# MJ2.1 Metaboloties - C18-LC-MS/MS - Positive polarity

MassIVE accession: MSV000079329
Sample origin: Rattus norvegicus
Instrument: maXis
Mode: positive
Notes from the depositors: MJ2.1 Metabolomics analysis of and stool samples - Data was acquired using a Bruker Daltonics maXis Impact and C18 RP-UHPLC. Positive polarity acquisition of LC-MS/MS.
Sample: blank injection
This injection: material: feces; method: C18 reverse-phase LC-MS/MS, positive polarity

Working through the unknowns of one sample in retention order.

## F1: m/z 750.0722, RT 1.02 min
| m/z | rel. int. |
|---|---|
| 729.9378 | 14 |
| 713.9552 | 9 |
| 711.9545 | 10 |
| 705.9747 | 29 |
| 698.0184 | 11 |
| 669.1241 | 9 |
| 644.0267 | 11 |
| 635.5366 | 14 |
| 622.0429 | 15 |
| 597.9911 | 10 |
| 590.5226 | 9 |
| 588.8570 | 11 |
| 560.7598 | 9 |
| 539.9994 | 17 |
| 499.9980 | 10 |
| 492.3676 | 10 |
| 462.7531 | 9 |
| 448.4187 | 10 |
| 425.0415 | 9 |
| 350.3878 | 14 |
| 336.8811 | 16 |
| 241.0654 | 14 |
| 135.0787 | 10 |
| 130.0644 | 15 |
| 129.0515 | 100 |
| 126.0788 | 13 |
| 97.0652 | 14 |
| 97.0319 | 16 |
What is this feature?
Small ions: 130.0644 C9H8N+, 97.0652 C6H9O+.

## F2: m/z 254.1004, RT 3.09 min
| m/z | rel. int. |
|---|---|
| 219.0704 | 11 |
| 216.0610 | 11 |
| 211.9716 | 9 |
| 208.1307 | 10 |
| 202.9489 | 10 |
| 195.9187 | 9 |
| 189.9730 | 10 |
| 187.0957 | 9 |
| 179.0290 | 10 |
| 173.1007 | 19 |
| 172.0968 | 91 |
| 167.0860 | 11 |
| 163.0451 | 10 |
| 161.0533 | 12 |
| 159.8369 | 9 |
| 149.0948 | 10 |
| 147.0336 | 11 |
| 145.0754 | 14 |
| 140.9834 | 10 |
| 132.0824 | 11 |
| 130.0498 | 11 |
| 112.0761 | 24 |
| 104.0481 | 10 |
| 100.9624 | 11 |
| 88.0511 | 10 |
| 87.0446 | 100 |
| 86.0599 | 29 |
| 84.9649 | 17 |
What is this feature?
Tentative composition C10H17NNaO5+. This ion alone may not settle the call.
Fragment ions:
86.0599 C4H8NO+
87.0446 C4H7O2+
112.0761 C6H10NO+
130.0498 C5H8NO3+
172.0968 C8H14NO3+ loss of C2H3NaO2
187.0957 C9H15O4+ loss of CH2NNaO

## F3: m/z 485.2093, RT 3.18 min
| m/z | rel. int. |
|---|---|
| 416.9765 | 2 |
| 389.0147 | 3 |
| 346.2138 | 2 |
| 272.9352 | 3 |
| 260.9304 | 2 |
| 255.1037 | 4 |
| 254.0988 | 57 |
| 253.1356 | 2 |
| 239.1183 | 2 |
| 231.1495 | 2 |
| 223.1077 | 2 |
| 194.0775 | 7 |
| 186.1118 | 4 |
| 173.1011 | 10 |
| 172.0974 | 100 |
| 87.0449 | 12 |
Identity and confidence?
Tentative composition C20H34N2NaO10+. Class: Carboxylic acids and derivatives.
Fragment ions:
87.0449 C4H7O2+
172.0974 C8H14NO3+
186.1118 C9H16NO3+
254.0988 C10H17NNaO5+

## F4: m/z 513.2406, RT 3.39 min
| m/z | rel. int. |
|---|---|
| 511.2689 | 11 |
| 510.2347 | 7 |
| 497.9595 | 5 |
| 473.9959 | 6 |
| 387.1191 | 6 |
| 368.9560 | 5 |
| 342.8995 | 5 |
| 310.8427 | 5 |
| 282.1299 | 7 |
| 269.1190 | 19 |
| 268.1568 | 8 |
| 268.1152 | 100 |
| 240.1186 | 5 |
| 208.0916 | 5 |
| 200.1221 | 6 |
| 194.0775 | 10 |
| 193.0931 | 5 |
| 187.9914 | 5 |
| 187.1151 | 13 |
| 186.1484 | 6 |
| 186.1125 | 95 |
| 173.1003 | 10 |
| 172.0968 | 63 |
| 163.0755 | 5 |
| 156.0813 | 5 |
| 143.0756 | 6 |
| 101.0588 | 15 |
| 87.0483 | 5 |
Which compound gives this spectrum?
Tentative composition C22H38N2NaO10+.
Fragment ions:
101.0588 C5H9O2+
156.0813 C11H10N+
163.0755 C10H11O2+
172.0968 C8H14NO3+
186.1125 C9H16NO3+
186.1484 C10H20NO2+
268.1152 C11H19NNaO5+
282.1299 C12H21NNaO5+

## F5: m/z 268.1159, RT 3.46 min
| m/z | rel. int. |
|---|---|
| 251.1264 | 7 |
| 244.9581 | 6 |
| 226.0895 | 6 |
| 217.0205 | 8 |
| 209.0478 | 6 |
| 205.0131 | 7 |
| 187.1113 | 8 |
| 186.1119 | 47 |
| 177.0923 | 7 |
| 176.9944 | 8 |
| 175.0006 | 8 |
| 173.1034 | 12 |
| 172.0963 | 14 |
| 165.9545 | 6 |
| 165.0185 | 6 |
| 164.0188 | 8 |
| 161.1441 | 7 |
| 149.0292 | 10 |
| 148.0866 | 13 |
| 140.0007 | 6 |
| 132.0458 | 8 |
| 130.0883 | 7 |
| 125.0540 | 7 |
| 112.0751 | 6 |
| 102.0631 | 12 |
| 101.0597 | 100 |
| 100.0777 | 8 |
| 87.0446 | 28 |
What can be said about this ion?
Small ions: 148.0866 C8H10N3+, 101.0597 C5H9O2+, 87.0446 C4H7O2+.

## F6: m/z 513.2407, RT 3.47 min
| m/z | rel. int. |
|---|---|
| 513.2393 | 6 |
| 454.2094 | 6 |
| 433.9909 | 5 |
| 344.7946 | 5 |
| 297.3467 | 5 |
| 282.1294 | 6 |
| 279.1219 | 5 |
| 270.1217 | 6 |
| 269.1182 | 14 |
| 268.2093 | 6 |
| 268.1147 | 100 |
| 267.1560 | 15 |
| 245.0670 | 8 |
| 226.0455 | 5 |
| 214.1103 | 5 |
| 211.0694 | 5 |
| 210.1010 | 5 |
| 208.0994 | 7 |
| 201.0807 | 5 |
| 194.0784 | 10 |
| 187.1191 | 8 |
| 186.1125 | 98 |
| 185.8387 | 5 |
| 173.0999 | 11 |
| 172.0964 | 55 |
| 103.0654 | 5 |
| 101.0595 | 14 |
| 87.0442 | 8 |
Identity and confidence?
Tentative composition C22H38N2NaO10+.
Fragment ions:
87.0442 C4H7O2+
101.0595 C5H9O2+
172.0964 C8H14NO3+
186.1125 C9H16NO3+
194.0784 C8H13NNaO3+
211.0694 C7H12N2NaO4+
268.1147 C11H19NNaO5+
279.1219 C15H19O5+
454.2094 C22H32NO9+ loss of H6NNaO
513.2393 C22H38N2NaO10+ (precursor)

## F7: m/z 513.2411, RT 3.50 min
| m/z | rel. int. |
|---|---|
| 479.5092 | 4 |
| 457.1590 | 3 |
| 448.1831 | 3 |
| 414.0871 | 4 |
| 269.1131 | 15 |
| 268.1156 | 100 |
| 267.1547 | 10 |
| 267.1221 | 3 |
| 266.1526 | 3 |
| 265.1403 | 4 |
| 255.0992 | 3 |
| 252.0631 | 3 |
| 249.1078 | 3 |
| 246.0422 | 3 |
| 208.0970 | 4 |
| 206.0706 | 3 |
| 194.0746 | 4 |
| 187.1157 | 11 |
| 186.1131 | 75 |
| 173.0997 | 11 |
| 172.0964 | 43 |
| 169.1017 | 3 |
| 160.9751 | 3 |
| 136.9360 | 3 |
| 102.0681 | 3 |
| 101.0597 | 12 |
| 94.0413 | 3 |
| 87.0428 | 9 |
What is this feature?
Tentative composition C22H38N2NaO10+.
Fragment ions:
101.0597 C5H9O2+
172.0964 C8H14NO3+
186.1131 C9H16NO3+
267.1547 C10H23N2O6+
268.1156 C11H19NNaO5+
269.1131 C12H17N2O5+

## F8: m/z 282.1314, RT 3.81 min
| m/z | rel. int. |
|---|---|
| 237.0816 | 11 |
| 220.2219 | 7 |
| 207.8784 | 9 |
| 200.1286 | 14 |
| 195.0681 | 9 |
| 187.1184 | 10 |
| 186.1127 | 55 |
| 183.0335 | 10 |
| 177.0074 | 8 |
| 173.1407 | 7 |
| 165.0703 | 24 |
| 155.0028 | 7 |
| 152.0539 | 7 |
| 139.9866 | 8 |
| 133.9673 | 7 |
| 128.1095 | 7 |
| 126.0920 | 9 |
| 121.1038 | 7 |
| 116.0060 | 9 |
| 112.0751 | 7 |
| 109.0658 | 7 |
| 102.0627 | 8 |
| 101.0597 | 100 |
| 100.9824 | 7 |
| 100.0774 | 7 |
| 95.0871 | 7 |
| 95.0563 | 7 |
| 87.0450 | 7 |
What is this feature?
Small ions: 126.0920 C7H12NO+, 101.0597 C5H9O2+.
